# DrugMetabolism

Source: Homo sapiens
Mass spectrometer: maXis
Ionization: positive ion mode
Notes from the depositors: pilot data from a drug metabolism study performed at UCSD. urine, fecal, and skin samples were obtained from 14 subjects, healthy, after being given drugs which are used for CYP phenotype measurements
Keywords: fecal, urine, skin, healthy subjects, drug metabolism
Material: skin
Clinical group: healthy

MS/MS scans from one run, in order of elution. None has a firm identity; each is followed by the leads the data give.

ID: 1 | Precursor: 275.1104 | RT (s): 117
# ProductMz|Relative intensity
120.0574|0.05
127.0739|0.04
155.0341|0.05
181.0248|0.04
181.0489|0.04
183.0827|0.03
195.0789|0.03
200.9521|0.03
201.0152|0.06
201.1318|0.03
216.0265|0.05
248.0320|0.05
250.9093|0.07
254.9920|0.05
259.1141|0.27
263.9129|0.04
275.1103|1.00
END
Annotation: Candidate ion formulas, none certain: C12H19O7+, score 0.09.

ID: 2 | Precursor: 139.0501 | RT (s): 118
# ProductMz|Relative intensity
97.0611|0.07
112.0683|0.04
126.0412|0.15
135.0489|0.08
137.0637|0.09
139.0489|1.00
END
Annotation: C6H7N2O2+; most likely C6H6N2O2 as [M+H]+. No structure assigned.

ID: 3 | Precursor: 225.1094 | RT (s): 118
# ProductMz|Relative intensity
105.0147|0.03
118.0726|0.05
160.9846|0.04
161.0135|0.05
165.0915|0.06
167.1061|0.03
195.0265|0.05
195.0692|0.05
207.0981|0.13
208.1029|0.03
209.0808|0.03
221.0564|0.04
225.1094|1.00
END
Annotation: Ion formula probably C10H18NaO4+.
